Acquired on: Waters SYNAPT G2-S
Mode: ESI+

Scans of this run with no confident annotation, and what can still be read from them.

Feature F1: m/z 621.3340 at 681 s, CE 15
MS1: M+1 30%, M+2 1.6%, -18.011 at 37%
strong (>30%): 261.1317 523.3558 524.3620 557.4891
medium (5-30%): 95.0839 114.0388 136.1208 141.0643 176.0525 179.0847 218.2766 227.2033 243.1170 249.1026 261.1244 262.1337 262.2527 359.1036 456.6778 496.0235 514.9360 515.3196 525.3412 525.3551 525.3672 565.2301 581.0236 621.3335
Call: Ion formula C29H54N2O8PS+; adduct and structure open. A better scan would help confirm this.

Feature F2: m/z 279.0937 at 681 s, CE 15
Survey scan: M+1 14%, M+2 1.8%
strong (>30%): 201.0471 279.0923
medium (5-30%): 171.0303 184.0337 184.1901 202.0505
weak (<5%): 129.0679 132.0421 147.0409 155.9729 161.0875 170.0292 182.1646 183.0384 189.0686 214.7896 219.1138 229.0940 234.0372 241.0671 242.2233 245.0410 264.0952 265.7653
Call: [M+H]+ of C18H15OP, probably Triphenylphosphine oxide, O=P(c1ccccc1)(c1ccccc1)c1ccccc1. Likely class: Benzene and substituted derivatives. A better scan would help confirm this.
Assigned peaks: m/z 201.0471 C12H10OP+ (piece *P(=O)(c1ccccc1)c1ccccc1); m/z 279.0923 C18H16OP+ (precursor)
Structure candidates for C18H15OP [M+H]+, most likely first: Triphenylphosphine oxide, O=P(c1ccccc1)(c1ccccc1)c1ccccc1 78%; other 22%

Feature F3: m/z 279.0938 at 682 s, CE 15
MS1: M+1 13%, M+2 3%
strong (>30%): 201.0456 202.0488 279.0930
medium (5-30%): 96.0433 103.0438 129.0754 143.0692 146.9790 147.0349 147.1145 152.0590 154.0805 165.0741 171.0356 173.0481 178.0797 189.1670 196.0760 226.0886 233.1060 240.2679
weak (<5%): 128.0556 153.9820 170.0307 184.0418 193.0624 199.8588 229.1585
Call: [M+H]+ of C18H15OP, probably Triphenylphosphine oxide, O=P(c1ccccc1)(c1ccccc1)c1ccccc1. Likely class: Benzene and substituted derivatives.
Assigned peaks: m/z 201.0456 C12H10OP+ (piece *P(=O)(c1ccccc1)c1ccccc1); m/z 279.0930 C18H16OP+ (precursor)
Structure candidates for C18H15OP [M+H]+, most likely first: Triphenylphosphine oxide, O=P(c1ccccc1)(c1ccccc1)c1ccccc1 89%; other 11%

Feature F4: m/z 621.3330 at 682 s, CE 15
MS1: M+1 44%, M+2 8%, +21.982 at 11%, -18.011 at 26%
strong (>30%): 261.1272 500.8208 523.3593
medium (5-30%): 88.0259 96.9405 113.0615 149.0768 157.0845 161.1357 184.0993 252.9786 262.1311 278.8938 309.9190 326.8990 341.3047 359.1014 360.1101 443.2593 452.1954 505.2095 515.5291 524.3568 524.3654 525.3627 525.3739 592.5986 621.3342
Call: [M+H]+ of C29H53N2O8PS; a weak lead is CCCCCC=CCC=CCCCCCCCC(=O)SCCNC(=O)CCNC(=O)C(O)C(C)(C)COP(=O)(O)O or something close to it. Likely class: Carboxylic acids and derivatives. A better scan would help confirm this.
Assigned peaks: m/z 157.0845 C8H13O3+; m/z 161.1357 C9H21S+; m/z 505.2095 C22H38N2O7PS+; m/z 621.3342 C29H54N2O8PS+ (precursor)
Structure candidates for C29H53N2O8PS [M+H]+, most likely first: CCCCCC=CCC=CCCCCCCCC(=O)SCCNC(=O)CCNC(=O)C(O)C(C)(C)COP(=O)(O)O 67%; other 33%

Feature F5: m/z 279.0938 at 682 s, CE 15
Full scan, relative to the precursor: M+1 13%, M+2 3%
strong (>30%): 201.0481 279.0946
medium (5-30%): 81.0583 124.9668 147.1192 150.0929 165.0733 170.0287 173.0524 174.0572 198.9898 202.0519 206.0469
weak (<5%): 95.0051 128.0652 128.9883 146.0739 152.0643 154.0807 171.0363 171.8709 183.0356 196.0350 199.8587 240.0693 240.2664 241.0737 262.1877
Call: Triphenylphosphine oxide, O=P(c1ccccc1)(c1ccccc1)c1ccccc1; C18H15OP, [M+H]+. No standard was run.

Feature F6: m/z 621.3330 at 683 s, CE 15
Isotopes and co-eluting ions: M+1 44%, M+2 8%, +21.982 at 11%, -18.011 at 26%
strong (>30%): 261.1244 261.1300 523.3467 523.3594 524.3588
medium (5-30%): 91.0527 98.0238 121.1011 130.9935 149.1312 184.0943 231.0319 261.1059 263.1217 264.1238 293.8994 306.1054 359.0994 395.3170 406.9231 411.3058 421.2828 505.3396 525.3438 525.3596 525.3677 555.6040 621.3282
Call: [M+H]+ of C29H53N2O8PS; a weak lead is CCCCCC=CCC=CCCCCCCCC(=O)SCCNC(=O)CCNC(=O)C(O)C(C)(C)COP(=O)(O)O or something close to it. Likely class: Carboxylic acids and derivatives. A better scan would help confirm this.
Assigned peaks: m/z 91.0527 C7H7+; m/z 98.0238 C4H4NO2+; m/z 121.1011 C9H13+; m/z 149.1312 C11H17+; m/z 184.0943 C9H14NO3+; m/z 523.3467 C25H52N2O7P+ (C4H2OS lost); m/z 621.3282 C29H54N2O8PS+ (precursor)
Structure candidates for C29H53N2O8PS [M+H]+, most likely first: CCCCCC=CCC=CCCCCCCCC(=O)SCCNC(=O)CCNC(=O)C(O)C(C)(C)COP(=O)(O)O 67%; other 33%

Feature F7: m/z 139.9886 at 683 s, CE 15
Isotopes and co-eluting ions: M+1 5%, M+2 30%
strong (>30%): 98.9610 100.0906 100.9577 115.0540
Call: Reads as inorganic or metal-containing ion. A better scan would help confirm this.

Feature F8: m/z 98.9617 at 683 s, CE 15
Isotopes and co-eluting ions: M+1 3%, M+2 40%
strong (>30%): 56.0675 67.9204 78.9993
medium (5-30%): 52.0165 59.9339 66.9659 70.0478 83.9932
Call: Losses from the precursor: CH5N to 67.9204. Formula: undetermined. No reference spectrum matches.
